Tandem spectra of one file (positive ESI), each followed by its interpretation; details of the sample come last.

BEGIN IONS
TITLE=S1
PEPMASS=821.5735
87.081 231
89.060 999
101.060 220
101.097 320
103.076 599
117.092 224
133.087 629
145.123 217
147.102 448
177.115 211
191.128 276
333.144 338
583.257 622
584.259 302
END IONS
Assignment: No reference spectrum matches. No formula scored well. Small ions: 89.060 C4H9O2+. The spectrum may be mixed. Observed at 222 s. Collision energy 20.

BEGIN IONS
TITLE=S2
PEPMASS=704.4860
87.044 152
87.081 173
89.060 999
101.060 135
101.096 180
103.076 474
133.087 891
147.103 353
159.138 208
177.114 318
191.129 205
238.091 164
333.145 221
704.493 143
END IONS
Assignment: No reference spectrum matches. Candidate ion formulas, none certain: C37H71NO9P+ (100% of fragment height). Small ions: 89.060 C4H9O2+, 87.044 C4H7O2+. The spectrum may be mixed. Observed at 223 s. Collision energy 20.

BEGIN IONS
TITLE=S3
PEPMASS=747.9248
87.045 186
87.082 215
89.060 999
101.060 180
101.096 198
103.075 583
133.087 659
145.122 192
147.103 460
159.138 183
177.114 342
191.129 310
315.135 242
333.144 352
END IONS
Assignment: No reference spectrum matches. No formula scored well. Small ions: 89.060 C4H9O2+, 87.045 C4H7O2+. The spectrum may be mixed. Observed at 223 s. Collision energy 20.

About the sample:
Organism: Homo sapiens
Mass spectrometer: Bruker Impact II QqTOF
Sample metadata: material: serum; clinical group: compensated NAFLD-related cirrhosis; method: HILIC; SeQuant ZIC-pHILIC Column; Bruker Impact II QqTOF; chromatography: HILIC; SeQuant ZIC-pHILIC Column
Data set: Cirrhosis-related metabolomics study
